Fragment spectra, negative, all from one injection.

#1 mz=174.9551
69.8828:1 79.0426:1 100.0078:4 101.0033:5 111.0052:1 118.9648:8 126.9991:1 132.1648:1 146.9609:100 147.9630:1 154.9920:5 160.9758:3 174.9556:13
Likely inorganic or metal-containing ion. A better scan would help confirm this. Observed at 7.3 min. Energy setting: 30.

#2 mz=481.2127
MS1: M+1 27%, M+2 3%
53.9803:9 72.0074:14 74.0233:27[C2H4NO2-] 86.0229:14 99.0546:23 118.0495:21[C4H8NO3-] 125.0349:22[C5H5N2O2-] 141.9956:19[C5H4NO2S-] 143.0446:28[C5H7N2O3-] 158.9247:10 163.0866:25[C9H11N2O-] 167.0818:27[C8H11N2O2-] 170.0333:36 171.0409:20[C6H7N2O4-] 177.0328:11 214.9464:10 245.1650:12[C15H21N2O-] 259.1459:34[C12H23N2O2S-] 276.1725:31[C12H26N3O2S-] 277.1545:20[C15H21N2O3-] 302.1899:22 316.2016:25[C18H26N3O2-] 328.1679:34[C15H26N3O3S-] 346.1823:11[C20H28NO2S-] 359.2104:100 403.1970:39
Likely formula C22H34N4O6S ([M-H]-, ion C22H33N4O6S-). Likely class: Polypeptides. Observed at 7.7 min. Energy setting: 30.
Ranked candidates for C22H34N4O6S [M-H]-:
  CCC(C)C(NC(=O)C(N)Cc1ccccc1)C(=O)NC(CS)C(=O)NC(C(=O)O)C(C)O (in silico), p=0.06
  CC(C)CC(NC(=O)C(N)Cc1ccccc1)C(=O)NC(CS)C(=O)NC(C(=O)O)C(C)O (in silico), p=0.05
  something else, p=0.89

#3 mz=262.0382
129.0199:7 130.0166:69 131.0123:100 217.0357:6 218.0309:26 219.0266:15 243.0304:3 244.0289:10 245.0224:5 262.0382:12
Likely metal adduct ion. Observed at 8.0 min. Energy setting: 30.

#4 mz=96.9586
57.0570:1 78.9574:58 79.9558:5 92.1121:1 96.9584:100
Likely inorganic or metal-containing ion. Observed at 8.0 min. Energy setting: 30.

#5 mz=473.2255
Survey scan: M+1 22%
58.0178:9 63.0244:10[C5H3-] 66.0354:9[C4H4N-] 128.0344:100[C5H6NO3-] 130.0870:25[C6H12NO2-] 152.0721:11 156.0659:33[C7H10NO3-] 196.0598:17[C9H10NO4-] 241.1191:93 279.1699:18[C15H23N2O3-] 323.1625:65[C19H21N3O2-•] 332.0935:10 420.1795:12 438.1869:56
Likely formula C20H34N4O9 ([M-H]-, ion C20H33N4O9-). Likely class: Polypeptides. Observed at 8.2 min. Energy setting: 30.

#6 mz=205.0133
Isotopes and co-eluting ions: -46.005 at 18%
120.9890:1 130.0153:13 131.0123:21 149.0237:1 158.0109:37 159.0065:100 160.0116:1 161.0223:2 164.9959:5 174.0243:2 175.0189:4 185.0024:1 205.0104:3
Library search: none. Formula: undetermined. Neutral losses: CH2O2 to 159.0065, C2H2O3 to 131.0123. Observed at 8.5 min. Energy setting: 30.

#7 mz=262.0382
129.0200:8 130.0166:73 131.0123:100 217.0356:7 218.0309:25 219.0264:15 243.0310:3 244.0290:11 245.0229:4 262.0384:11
Likely metal adduct ion. Observed at 8.5 min. Energy setting: 30.

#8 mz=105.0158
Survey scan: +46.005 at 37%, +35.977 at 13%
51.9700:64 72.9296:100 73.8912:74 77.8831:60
Likely inorganic or metal-containing ion. Observed at 9.4 min. Energy setting: 30.

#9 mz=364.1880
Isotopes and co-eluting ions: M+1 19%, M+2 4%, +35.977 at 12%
111.0186:6[C4H3N2O2-] 127.0847:2 130.0858:76[C6H12NO2-] 141.1011:2 143.1176:4[C7H15N2O-] 163.0866:2 171.1109:2 187.1086:2 198.1228:23[C9H16N3O2-] 203.0808:21[C11H11N2O2-] 204.1334:2 229.1348:2 233.0937:3 234.1063:2 254.9401:2 273.1593:12[C16H21N2O2- (C2H5NO3 lost)] 274.1638:2 290.1881:15 291.1893:3 302.1849:3 334.1756:100[C17H24N3O4- (CH2O lost)] 335.1811:14 364.1879:2[C18H26N3O5- precursor]
[M-H]- of C18H27N3O5; a weak lead is Phe-Ser-Leu, CC(C)CC(NC(=O)C(CO)NC(=O)C(N)Cc1ccccc1)C(=O)O or something close to it. Likely class: Polypeptides. Observed at 9.4 min. Energy setting: 30.
Ranked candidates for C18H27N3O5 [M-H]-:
  Phe-Ser-Leu, CC(C)CC(NC(=O)C(CO)NC(=O)C(N)Cc1ccccc1)C(=O)O, p=0.13
  Phe-Ser-Ile, CCC(C)C(NC(=O)C(CO)NC(=O)C(N)Cc1ccccc1)C(=O)O, p=0.11
  something else, p=0.76

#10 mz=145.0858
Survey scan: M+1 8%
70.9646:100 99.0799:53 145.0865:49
Best ion formula, uncertain: C7H13O3-. Observed at 9.9 min. Energy setting: 30.

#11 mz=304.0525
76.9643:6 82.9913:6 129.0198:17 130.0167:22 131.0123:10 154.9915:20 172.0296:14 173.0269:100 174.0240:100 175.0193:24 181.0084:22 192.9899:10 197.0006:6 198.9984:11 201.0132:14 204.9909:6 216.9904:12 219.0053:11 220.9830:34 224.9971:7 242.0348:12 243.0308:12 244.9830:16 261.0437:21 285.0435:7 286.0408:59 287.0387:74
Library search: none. Formula: undetermined. Neutral losses: H2O to 286.0408, HNCO to 261.0437. Observed at 10.1 min. Energy setting: 30.

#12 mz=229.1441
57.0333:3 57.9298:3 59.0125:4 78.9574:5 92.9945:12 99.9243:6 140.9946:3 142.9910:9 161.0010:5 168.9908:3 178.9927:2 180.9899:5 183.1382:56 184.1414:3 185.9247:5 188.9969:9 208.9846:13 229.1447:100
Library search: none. Tentative formulas, best first: C12H21O4- 0.33. Neutral losses: CH2O2 to 183.1382. Observed at 10.7 min. Energy setting: 30.

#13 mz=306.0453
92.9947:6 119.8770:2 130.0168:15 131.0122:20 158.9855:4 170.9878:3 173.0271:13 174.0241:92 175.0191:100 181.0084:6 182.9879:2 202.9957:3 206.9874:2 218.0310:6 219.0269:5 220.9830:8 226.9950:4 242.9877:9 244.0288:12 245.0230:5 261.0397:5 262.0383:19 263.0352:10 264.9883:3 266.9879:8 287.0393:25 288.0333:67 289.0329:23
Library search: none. Tentative formulas, best first: C14H10ClFN3O2- 0.08. Neutral losses: H2O to 288.0333. Observed at 10.9 min. Energy setting: 30.

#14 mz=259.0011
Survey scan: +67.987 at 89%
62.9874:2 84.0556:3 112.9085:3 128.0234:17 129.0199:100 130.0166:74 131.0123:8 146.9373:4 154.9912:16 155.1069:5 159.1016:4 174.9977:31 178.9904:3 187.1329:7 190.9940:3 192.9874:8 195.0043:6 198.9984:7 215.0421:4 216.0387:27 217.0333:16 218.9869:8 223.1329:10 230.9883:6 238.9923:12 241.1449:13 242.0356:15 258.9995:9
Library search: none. Formula: undetermined. Neutral losses: HF to 238.9923. Observed at 10.9 min. Energy setting: 30.

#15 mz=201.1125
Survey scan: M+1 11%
67.0423:1 90.0640:1 111.0807:1 113.9513:1 115.0202:1 130.0167:1 132.9901:1 139.1114:61[C9H15O- (CH2O3 lost)] 140.1157:4 156.0178:3 157.1216:2 160.9855:1 180.9899:4 183.1030:51 184.1056:3 201.1132:100[C10H17O4- precursor]
Best ion formula, uncertain: C10H17O4-. A better scan would help confirm this. Observed at 11.2 min. Energy setting: 30.

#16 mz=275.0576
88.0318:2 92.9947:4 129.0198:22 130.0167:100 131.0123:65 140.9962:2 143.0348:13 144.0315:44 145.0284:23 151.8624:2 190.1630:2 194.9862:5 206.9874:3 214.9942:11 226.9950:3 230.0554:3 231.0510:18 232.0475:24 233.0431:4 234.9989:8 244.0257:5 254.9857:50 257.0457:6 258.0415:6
Reads as nickel adduct ion (NiC12H15N3O-). Observed at 11.4 min. Energy setting: 30.

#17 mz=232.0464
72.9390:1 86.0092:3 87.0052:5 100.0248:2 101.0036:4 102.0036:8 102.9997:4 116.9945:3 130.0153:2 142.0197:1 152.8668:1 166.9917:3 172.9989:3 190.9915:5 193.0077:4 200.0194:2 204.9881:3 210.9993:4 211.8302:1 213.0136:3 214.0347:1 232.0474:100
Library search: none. Formula: undetermined. Neutral losses: H2O to 214.0347, CH4O to 200.0194. Observed at 11.6 min. Energy setting: 30.

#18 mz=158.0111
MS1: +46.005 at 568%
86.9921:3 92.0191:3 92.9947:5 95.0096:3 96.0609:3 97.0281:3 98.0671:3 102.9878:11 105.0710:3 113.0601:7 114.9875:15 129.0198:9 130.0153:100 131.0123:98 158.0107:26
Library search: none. Formula: undetermined. Neutral losses: CO to 130.0153. Observed at 11.7 min. Energy setting: 30.

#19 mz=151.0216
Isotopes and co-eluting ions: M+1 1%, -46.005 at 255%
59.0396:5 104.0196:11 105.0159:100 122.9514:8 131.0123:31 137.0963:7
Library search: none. Formula: undetermined. Neutral losses: CH2O2 to 105.0159. Observed at 11.9 min. Energy setting: 30.

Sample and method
Sample origin: Homo sapiens
MS platform: Agilent 6545 QTOF
Sample: material: breast cancer cells; genotype: KDM2B knockdown (shKDM2B); strain: MDA-MB-231; extract: 80% methanol; chromatography: Reversed phase; Agilent InfityLab Poroshell 120 SB-C18 (100 x 2.1mm, 2.7um)
Dataset: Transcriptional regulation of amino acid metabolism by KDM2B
